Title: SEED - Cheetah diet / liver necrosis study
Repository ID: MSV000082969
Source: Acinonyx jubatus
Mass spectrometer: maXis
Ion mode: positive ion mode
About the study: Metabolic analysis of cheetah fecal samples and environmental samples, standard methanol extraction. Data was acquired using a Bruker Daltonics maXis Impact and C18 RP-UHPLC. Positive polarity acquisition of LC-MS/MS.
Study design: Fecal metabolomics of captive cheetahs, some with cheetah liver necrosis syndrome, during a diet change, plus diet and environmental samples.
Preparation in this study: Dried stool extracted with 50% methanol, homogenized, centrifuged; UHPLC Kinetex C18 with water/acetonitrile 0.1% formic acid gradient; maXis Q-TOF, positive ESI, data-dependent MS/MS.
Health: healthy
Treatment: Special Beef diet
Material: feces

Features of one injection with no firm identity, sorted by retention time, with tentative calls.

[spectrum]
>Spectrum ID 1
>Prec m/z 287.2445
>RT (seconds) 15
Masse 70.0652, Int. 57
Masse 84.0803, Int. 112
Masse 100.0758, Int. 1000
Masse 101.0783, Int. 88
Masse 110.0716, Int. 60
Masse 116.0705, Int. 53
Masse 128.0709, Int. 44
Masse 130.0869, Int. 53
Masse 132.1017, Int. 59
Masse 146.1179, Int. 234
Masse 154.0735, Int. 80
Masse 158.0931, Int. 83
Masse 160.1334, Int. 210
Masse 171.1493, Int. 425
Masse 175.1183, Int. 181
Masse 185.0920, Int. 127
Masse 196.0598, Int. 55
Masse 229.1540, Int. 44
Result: By mass alone: 171.1493 C9H19N2O+, 160.1334 C8H18NO2+, 146.1179 C7H16NO2+, 132.1017 C6H14NO2+, 130.0869 C6H12NO2+, 116.0705 C5H10NO2+, 100.0758 C5H10NO+, 70.0652 C4H8N+. Tentative formulas, best first: C14H31N4O2+ 0.20.

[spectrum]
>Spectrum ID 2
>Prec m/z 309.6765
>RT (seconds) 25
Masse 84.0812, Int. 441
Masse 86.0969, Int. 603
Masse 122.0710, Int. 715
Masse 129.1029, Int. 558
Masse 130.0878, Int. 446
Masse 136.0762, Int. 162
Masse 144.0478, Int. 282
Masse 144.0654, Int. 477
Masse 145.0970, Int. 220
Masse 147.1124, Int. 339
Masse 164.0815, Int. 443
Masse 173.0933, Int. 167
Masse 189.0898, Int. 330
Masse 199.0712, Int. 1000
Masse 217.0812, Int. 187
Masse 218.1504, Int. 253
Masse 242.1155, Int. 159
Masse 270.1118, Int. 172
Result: By mass alone: 86.0969 C5H12N+, 84.0812 C5H10N+. Possible markers: 86.0969 (leucine or isoleucine immonium), 84.0812 (lysine or pipecolate immonium).

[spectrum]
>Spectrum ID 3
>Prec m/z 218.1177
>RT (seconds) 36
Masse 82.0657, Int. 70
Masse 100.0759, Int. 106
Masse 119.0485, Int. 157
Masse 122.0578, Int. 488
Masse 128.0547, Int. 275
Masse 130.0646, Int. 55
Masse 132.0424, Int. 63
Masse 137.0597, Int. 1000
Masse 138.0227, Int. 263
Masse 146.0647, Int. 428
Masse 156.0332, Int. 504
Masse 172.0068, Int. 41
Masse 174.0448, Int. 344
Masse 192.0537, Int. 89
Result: By mass alone: 100.0759 C5H10NO+, 82.0657 C5H8N+.

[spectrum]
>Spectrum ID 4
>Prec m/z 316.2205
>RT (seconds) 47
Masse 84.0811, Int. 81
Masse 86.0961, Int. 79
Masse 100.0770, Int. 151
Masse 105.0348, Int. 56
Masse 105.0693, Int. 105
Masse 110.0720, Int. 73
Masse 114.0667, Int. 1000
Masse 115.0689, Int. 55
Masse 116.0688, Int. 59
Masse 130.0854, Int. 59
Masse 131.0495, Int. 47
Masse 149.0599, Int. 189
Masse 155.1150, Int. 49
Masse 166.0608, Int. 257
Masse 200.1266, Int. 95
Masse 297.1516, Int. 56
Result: By mass alone: 114.0667 C4H8N3O+, 86.0961 C5H12N+, 84.0811 C5H10N+.

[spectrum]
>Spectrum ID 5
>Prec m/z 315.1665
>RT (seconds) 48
Masse 70.0651, Int. 69 C4H8N+
Masse 86.0975, Int. 195
Masse 100.0766, Int. 139 C5H10NO+
Masse 102.0565, Int. 56
Masse 110.0699, Int. 83
Masse 114.0661, Int. 1000 C4H8N3O+
Masse 115.0695, Int. 89
Masse 124.0410, Int. 71
Masse 129.1007, Int. 55
Masse 136.0725, Int. 89 C3H10N3O3+
Masse 138.0673, Int. 70
Masse 147.1104, Int. 60
Masse 149.0610, Int. 131
Masse 152.0351, Int. 63 C7H6NO3+
Masse 158.0926, Int. 84 C6H12N3O2+
Masse 166.0603, Int. 169 C7H8N3O2+
Masse 167.0723, Int. 56
Masse 297.1535, Int. 55
Result: C13H23N4O5+; most likely C13H22N4O5 as [M+H]+. No structure assigned. This scan alone may not settle the call.

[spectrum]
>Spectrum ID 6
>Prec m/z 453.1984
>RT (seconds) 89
Masse 132.0664, Int. 102 C5H10NO3+
Masse 133.0756, Int. 42 C8H9N2+
Masse 161.0669, Int. 44 C4H9N4O3+
Masse 195.0764, Int. 735 C9H11N2O3+
Masse 196.0804, Int. 73
Masse 223.0710, Int. 1000 C10H11N2O4+
Masse 224.0761, Int. 151
Masse 232.1452, Int. 52 C13H18N3O+
Masse 294.1464, Int. 98
Result: Ion formula probably C20H29N4O8+.

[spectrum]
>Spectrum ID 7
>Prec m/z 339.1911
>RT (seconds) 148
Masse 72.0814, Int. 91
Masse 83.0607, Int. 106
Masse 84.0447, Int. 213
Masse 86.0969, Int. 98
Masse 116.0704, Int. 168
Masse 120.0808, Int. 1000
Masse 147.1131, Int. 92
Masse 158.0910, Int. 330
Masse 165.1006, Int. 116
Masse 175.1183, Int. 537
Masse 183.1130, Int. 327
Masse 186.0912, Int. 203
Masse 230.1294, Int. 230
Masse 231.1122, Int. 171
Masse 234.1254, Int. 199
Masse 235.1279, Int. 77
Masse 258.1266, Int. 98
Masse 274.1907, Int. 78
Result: By mass alone: 147.1131 C6H15N2O2+, 120.0808 C8H10N+, 116.0704 C5H10NO2+, 86.0969 C5H12N+, 84.0447 C4H6NO+, 83.0607 C4H7N2+. Possible markers: 120.0808 (phenylalanine immonium), 84.0447 (glutamate or glutamine fragment).

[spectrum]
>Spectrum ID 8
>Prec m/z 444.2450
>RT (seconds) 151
Masse 70.0664, Int. 131
Masse 72.0826, Int. 197
Masse 86.0947, Int. 97
Masse 110.0738, Int. 81
Masse 116.0699, Int. 89 C5H10NO2+
Masse 129.1019, Int. 1000 C6H13N2O+
Masse 130.1057, Int. 116
Masse 131.0825, Int. 114 C5H11N2O2+
Masse 136.0760, Int. 120 C8H10NO+
Masse 157.0966, Int. 104 C7H13N2O2+
Masse 159.0766, Int. 239 C6H11N2O3+
Masse 175.1229, Int. 84 C11H15N2+
Masse 183.1148, Int. 112
Masse 186.1239, Int. 409 C8H16N3O2+
Masse 201.1246, Int. 111
Masse 217.1179, Int. 430 C9H17N2O4+
Masse 285.1881, Int. 79
Masse 286.1411, Int. 81
Result: C19H34N5O7+; most likely C19H33N5O7 as [M+H]+. No structure assigned.

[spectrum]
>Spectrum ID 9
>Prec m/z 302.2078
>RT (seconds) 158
Masse 84.0447, Int. 95 C4H6NO+
Masse 84.0804, Int. 119 C5H10N+
Masse 86.0965, Int. 1000 C5H12N+
Masse 105.0713, Int. 83
Masse 110.0703, Int. 111
Masse 116.0711, Int. 94 C5H10NO2+
Masse 120.0807, Int. 106 C8H10N+
Masse 129.1009, Int. 91
Masse 130.0882, Int. 182
Masse 141.0661, Int. 69 C6H9N2O2+
Masse 147.1136, Int. 283 C6H15N2O2+
Masse 148.1133, Int. 70
Masse 152.1080, Int. 90 C9H14NO+
Masse 157.1331, Int. 352 C8H17N2O+
Masse 158.0932, Int. 90 C6H12N3O2+
Masse 169.0967, Int. 86 C8H13N2O2+
Masse 196.1466, Int. 81
Masse 197.1295, Int. 91 C10H17N2O2+
Result: C14H28N3O4+; most likely C14H27N3O4 as [M+H]+. No structure assigned. This scan alone may not settle the call.

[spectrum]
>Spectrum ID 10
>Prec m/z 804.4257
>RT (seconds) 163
Masse 147.1144, Int. 35
Masse 159.0917, Int. 175 C10H11N2+
Masse 173.0922, Int. 43 C7H13N2O3+
Masse 201.1235, Int. 51 C9H17N2O3+
Masse 234.1480, Int. 49 C12H18N4O+•
Masse 313.1836, Int. 86 C9H25N6O6+
Masse 331.1504, Int. 32
Masse 331.1988, Int. 448
Masse 332.2021, Int. 55
Masse 369.1928, Int. 59 C20H25N4O3+
Masse 418.2259, Int. 107 C12H32N7O9+
Masse 419.2387, Int. 69
Masse 786.4058, Int. 34
Masse 804.4254, Int. 1000 precursor
Result: Ion formula probably C37H58N9O11+.

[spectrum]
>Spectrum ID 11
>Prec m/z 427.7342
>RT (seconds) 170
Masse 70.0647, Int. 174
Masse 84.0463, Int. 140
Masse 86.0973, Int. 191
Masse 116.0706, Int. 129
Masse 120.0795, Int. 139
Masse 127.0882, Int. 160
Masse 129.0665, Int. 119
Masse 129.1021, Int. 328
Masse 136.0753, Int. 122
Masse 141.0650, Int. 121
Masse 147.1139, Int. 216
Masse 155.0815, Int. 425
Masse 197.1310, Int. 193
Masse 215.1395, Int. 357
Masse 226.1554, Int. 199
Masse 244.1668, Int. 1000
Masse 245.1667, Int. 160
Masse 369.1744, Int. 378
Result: By mass alone: 155.0815 C7H11N2O2+, 129.1021 C6H13N2O+, 129.0665 C5H9N2O2+, 116.0706 C5H10NO2+, 70.0647 C4H8N+. Possible markers: 70.0647 (proline immonium).

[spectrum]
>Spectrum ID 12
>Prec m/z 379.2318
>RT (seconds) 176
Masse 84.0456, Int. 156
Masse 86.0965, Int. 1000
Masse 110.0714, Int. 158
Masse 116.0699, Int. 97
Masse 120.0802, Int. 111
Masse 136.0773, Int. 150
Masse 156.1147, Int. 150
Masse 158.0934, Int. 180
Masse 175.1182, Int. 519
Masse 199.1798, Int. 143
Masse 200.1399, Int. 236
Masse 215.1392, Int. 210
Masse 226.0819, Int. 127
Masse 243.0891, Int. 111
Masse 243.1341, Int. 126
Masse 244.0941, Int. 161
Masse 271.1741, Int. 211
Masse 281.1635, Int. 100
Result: By mass alone: 110.0714 C5H8N3+, 86.0965 C5H12N+. Possible markers: 110.0714 (histidine immonium), 86.0965 (leucine or isoleucine immonium).

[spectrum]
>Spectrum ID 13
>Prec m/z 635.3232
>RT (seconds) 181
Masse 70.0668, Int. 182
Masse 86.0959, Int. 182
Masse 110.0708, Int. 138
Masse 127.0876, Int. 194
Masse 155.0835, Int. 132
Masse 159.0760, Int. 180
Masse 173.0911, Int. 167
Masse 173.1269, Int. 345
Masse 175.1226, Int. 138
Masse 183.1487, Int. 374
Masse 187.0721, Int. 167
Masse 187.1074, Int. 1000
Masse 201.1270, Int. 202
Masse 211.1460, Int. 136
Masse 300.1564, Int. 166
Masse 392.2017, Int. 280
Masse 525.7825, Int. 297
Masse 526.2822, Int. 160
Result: By mass alone: 159.0760 C6H11N2O3+, 110.0708 C5H8N3+.

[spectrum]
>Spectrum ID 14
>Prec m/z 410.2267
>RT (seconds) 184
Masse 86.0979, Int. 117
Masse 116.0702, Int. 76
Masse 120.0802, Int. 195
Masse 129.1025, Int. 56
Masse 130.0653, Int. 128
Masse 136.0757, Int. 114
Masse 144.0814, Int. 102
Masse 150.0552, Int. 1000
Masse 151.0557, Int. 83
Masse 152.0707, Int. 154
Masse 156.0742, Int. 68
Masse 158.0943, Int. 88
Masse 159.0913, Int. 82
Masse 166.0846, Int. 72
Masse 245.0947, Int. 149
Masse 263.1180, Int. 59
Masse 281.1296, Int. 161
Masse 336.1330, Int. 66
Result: By mass alone: 159.0913 C10H11N2+, 152.0707 C8H10NO2+, 144.0814 C10H10N+, 136.0757 C8H10NO+, 130.0653 C9H8N+, 129.1025 C6H13N2O+, 116.0702 C5H10NO2+.

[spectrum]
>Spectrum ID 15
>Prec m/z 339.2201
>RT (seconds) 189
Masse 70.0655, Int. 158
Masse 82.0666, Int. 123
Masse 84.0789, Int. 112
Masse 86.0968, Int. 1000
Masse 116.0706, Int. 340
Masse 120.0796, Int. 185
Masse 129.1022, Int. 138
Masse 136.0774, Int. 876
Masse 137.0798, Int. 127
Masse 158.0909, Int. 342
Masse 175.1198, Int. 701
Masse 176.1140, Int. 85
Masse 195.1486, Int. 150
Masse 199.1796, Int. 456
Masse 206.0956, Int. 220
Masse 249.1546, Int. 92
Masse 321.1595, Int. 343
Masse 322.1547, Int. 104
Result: By mass alone: 129.1022 C6H13N2O+, 116.0706 C5H10NO2+, 86.0968 C5H12N+, 70.0655 C4H8N+. Possible markers: 86.0968 (leucine or isoleucine immonium), 70.0655 (proline immonium).

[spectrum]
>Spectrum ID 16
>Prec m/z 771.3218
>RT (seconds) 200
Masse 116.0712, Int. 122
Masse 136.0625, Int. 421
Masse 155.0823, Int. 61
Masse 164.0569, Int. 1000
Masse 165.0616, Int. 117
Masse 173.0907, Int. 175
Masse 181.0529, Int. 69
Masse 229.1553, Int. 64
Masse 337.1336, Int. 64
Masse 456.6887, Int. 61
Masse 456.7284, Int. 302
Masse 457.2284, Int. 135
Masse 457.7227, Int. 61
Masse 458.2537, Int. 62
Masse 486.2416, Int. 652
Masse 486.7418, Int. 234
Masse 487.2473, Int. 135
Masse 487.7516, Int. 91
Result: By mass alone: 164.0569 C6H6N5O+, 116.0712 C5H10NO2+.

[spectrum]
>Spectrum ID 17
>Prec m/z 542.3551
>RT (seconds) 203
Masse 70.0641, Int. 67
Masse 86.0980, Int. 90
Masse 120.0809, Int. 1000 C8H10N+
Masse 121.0843, Int. 121
Masse 129.1016, Int. 113 C6H13N2O+
Masse 171.1128, Int. 100 C8H15N2O2+
Masse 187.1436, Int. 77 C9H19N2O2+
Masse 199.1065, Int. 104 C7H13N5O2+•
Masse 215.1390, Int. 205 C10H19N2O3+
Masse 219.1342, Int. 84 C9H19N2O4+
Masse 226.1157, Int. 67
Masse 249.1243, Int. 75 C13H17N2O3+
Masse 267.1499, Int. 188 C17H19N2O+
Masse 277.1180, Int. 107 C14H17N2O4+
Masse 295.1466, Int. 86
Masse 316.1884, Int. 177
Masse 491.2771, Int. 150
Masse 513.3105, Int. 128
Result: Ion formula probably C26H48N5O7+. This spectrum alone may not be enough to confirm it.

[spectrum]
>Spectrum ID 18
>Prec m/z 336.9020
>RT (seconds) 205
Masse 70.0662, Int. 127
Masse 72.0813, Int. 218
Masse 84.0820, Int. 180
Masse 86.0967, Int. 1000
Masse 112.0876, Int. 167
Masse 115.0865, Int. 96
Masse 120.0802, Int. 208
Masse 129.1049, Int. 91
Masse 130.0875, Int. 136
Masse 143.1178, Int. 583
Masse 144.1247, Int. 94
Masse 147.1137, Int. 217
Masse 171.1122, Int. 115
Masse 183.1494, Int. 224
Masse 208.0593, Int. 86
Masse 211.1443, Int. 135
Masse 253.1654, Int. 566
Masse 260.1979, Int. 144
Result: By mass alone: 115.0865 C5H11N2O+, 86.0967 C5H12N+, 72.0813 C4H10N+. Possible markers: 86.0967 (leucine or isoleucine immonium).

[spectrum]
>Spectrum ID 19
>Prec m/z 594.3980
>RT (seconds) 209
Masse 86.0962, Int. 277 C5H12N+
Masse 110.0717, Int. 262 C5H8N3+
Masse 116.0692, Int. 114
Masse 120.0817, Int. 130 C8H10N+
Masse 132.1017, Int. 117 C6H14NO2+
Masse 167.0817, Int. 131 C8H11N2O2+
Masse 173.1281, Int. 728 C8H17N2O2+
Masse 178.1345, Int. 229 C10H16N3+
Masse 201.1244, Int. 376 C9H17N2O3+
Masse 223.1571, Int. 1000 C13H21NO2+•
Masse 224.1549, Int. 152
Masse 251.1496, Int. 482
Masse 252.1536, Int. 134
Masse 330.1641, Int. 368 C12H22N6O5+•
Masse 346.2254, Int. 447 C20H30N2O3+•
Masse 364.2321, Int. 250
Masse 463.3015, Int. 163 C23H39N6O4+
Masse 594.3943, Int. 223 precursor
Result: C29H52N7O6+; most likely C29H51N7O6 as [M+H]+. No structure assigned. This scan alone may not settle the call.

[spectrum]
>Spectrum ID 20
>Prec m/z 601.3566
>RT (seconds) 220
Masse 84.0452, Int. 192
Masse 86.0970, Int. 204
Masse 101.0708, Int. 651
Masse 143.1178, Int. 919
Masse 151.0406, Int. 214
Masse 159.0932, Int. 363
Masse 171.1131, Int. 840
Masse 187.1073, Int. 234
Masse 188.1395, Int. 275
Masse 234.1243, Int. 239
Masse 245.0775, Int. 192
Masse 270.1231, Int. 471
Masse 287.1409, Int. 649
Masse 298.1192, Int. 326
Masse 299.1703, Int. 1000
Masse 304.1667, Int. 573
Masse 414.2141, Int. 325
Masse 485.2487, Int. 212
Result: By mass alone: 171.1131 C8H15N2O2+, 143.1178 C7H15N2O+, 101.0708 C4H9N2O+, 86.0970 C5H12N+. Possible markers: 86.0970 (leucine or isoleucine immonium).

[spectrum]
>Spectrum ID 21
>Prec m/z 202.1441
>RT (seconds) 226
Masse 72.0807, Int. 50 C4H10N+
Masse 86.0966, Int. 1000 C5H12N+
Masse 115.9804, Int. 48
Masse 132.1012, Int. 156 C6H14NO2+
Result: C10H20NO3+; most likely C10H19NO3 as [M+H]+. No structure assigned. Likely class: Carboxylic acids and derivatives.
Possible structures for C10H19NO3 [M+H]+ (probability): N-butyryl-isoleucine, CCCC(=O)NC(C(=O)O)C(C)CC: 0.30 | C4:0 N-Acyl Leucine, CCCC(=O)NC(CC(C)C)C(=O)O: 0.15 | 3-methyl-2-(2-methylpropanoylamino)pentanoic acid, CCC(C)C(NC(=O)C(C)C)C(=O)O: 0.07 | 2-(butanoylamino)hexanoic acid, CCCCC(NC(=O)CCC)C(=O)O: 0.04 | something else: 0.44

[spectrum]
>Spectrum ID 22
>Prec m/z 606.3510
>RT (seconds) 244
Masse 120.0807, Int. 91 C8H10N+
Masse 217.1360, Int. 42
Masse 330.1571, Int. 40 C16H20N5O3+
Masse 331.1660, Int. 40 C18H23N2O4+
Masse 358.1539, Int. 249
Masse 359.1603, Int. 1000 C19H23N2O5+
Masse 360.1623, Int. 166
Masse 464.2190, Int. 115
Masse 465.2220, Int. 98
Masse 466.2321, Int. 84
Masse 467.2410, Int. 53
Masse 482.2262, Int. 108 C21H32N5O8+
Masse 483.2364, Int. 59
Masse 589.3027, Int. 77
Result: C30H48N5O8+; most likely C30H47N5O8 as [M+H]+. No structure assigned. This scan alone may not settle the call.

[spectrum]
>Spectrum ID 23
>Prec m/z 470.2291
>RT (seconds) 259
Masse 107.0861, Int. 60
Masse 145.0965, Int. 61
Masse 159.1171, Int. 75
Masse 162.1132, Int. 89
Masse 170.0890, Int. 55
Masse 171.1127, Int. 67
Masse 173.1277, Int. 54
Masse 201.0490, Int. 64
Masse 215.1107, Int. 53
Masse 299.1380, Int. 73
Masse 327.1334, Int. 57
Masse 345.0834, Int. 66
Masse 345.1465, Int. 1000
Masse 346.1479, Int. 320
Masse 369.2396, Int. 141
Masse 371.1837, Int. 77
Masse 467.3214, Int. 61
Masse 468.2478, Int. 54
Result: By mass alone: 171.1127 C8H15N2O2+, 162.1132 C7H16NO3+, 159.1171 C12H15+, 107.0861 C8H11+.

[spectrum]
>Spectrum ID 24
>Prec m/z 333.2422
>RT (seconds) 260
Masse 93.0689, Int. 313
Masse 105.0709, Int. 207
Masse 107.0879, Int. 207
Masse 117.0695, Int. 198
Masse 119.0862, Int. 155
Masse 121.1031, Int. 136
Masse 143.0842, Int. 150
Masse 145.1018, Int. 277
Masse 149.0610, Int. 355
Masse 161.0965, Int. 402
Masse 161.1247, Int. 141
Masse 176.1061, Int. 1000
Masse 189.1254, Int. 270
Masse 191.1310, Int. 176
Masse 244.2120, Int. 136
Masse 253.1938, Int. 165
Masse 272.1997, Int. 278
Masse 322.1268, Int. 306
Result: C21H33O3+; most likely C21H32O3 as [M+H]+. No structure assigned. Much of the strong signal is not assigned to this ion.

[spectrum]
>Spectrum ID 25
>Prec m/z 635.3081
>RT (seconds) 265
Masse 164.0650, Int. 96
Masse 271.0605, Int. 1000 C15H11O5+
Masse 272.0611, Int. 173
Masse 327.0151, Int. 100
Masse 327.1334, Int. 102 C18H19N2O4+
Masse 337.1146, Int. 87 C14H17N4O6+
Masse 338.1267, Int. 81
Masse 339.1322, Int. 165 C16H21NO7+•
Masse 345.0235, Int. 129
Masse 363.0353, Int. 129
Masse 365.1336, Int. 78 C17H21N2O7+
Masse 365.1952, Int. 108 C20H29O6+
Masse 371.1614, Int. 83 C20H23N2O5+
Masse 396.2945, Int. 128
Masse 521.3110, Int. 105 C30H41N4O4+
Masse 579.0535, Int. 118
Masse 595.0314, Int. 128
Masse 603.2783, Int. 89
Result: C34H43N4O8+; most likely C34H42N4O8 as [M+H]+. No structure assigned. Likely class: Tetrapyrroles and derivatives. This scan alone may not settle the call.
Possible structures for C34H42N4O8 [M+H]+ (probability): CCC1=C(C)C(Cc2[nH]c(C3c4[nH]c(CC5NC(=O)C(C)=C5CCO)c(C)c4C(=O)C3C(=O)OC)c(CCC(=O)O)c2C)NC1=O (in silico): 0.17 | something else: 0.83
